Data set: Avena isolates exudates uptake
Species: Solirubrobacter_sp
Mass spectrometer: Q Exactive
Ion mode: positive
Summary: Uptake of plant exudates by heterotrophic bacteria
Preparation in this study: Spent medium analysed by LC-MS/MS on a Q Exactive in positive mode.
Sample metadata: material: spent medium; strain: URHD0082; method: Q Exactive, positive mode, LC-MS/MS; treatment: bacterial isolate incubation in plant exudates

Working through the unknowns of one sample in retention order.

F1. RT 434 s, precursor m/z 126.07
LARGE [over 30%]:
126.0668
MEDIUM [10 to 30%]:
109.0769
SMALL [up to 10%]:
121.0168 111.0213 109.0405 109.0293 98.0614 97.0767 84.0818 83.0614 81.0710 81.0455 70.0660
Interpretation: No confident match or formula.

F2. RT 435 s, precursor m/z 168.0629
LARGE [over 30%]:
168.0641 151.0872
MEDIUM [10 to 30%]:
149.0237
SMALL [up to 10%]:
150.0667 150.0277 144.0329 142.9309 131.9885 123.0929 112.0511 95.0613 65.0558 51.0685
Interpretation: Low-mass fragments fit 112.0511 C4H6N3O+.

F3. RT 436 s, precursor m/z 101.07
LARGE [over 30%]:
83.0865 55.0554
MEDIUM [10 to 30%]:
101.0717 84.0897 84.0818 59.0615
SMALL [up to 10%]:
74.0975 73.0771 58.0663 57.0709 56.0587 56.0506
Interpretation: Unassigned.

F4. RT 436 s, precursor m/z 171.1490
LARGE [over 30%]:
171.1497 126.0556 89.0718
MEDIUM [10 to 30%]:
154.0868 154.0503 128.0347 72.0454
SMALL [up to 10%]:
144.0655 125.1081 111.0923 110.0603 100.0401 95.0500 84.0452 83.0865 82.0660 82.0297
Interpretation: Low-mass fragments fit 125.1081 C7H13N2+, 89.0718 C3H9N2O+, 84.0452 C4H6NO+, 83.0865 C6H11+, 82.0660 C5H8N+.

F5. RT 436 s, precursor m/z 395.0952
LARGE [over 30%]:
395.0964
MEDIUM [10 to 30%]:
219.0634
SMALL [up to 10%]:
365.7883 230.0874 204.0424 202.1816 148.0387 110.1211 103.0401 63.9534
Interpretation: Low-mass fragments fit 103.0401 C4H7O3+.

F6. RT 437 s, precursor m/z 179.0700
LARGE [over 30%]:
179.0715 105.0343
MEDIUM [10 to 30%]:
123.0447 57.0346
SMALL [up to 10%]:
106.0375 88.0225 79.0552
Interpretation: Low-mass fragments fit 123.0447 C7H7O2+, 79.0552 C6H7+.

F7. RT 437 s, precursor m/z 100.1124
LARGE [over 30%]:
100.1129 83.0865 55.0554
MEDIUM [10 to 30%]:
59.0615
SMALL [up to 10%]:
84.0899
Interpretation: Low-mass fragments fit 83.0865 C6H11+.

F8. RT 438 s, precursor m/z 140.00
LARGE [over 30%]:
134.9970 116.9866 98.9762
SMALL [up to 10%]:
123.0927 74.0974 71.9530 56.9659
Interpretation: Reads as inorganic or metal-containing ion.

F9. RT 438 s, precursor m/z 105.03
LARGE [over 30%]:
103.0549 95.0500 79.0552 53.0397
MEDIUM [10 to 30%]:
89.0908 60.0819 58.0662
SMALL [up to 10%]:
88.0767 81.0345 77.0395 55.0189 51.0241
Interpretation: No annotation.

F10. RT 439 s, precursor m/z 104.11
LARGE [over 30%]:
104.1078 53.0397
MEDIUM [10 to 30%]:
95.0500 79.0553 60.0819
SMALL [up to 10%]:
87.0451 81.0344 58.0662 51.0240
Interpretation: Unassigned.

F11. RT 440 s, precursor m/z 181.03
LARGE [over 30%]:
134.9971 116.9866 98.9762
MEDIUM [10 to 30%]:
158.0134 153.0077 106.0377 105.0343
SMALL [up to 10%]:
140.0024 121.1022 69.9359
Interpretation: Reads as calcium adduct ion (CaC9H10Na+).

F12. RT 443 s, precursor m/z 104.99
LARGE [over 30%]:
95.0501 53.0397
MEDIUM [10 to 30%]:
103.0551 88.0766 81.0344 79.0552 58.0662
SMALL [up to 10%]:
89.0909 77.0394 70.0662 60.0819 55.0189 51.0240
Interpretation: No confident match or formula.

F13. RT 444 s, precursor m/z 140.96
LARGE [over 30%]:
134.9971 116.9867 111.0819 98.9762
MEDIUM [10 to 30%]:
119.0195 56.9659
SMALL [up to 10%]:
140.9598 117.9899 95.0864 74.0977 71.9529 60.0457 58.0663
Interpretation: Reads as iron adduct ion (FeH4N3ONa+).

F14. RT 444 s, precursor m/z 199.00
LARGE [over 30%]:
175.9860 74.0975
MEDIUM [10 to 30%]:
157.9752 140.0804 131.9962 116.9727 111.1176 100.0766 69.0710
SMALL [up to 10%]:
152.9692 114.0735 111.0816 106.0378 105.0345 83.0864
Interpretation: Reads as metal adduct ion.

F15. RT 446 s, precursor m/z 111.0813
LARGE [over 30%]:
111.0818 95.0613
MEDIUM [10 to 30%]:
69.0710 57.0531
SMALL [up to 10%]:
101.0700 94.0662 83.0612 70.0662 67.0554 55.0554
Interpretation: Low-mass fragments fit 95.0613 C5H7N2+.

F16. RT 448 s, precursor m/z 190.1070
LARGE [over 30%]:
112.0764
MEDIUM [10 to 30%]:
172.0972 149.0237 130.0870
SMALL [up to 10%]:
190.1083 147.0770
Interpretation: Low-mass fragments fit 147.0770 C5H11N2O3+, 130.0870 C6H12NO2+, 112.0764 C6H10NO+.

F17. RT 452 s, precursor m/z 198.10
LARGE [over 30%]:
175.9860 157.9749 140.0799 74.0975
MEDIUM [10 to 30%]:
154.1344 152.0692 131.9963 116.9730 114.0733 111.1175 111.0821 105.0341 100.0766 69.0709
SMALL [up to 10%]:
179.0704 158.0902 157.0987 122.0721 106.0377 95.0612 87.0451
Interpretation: Low-mass fragments fit 95.0612 C5H7N2+.

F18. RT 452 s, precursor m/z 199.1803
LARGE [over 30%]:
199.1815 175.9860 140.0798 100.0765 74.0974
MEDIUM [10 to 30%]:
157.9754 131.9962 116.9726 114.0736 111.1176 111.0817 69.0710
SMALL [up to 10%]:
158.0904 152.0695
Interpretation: Low-mass fragments fit 111.1176 C8H15+, 100.0765 C5H10NO+.

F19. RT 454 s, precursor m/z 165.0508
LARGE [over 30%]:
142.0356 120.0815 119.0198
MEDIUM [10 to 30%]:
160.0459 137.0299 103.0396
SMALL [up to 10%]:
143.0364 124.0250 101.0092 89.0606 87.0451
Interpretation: Reads as magnesium adduct ion (MgC6H9N2O2+). A better scan would help confirm this.

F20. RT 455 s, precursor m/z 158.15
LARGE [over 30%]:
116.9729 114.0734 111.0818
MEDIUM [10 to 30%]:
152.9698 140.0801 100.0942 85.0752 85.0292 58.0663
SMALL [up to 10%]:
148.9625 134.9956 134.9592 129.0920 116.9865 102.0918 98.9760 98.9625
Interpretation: Unknown.

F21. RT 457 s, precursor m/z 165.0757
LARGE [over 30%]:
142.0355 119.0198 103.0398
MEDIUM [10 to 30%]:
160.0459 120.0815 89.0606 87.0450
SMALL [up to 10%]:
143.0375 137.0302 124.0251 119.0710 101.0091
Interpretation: Low-mass fragments fit 119.0710 C5H11O3+, 103.0398 C4H7O3+, 89.0606 C4H9O2+, 87.0450 C4H7O2+. Possible markers: 89.0606 (polyethylene glycol unit).

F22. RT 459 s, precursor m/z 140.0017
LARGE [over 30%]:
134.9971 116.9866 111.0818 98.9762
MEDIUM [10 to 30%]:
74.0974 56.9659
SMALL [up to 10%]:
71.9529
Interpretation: Reads as inorganic or metal-containing ion. A better scan would help confirm this.
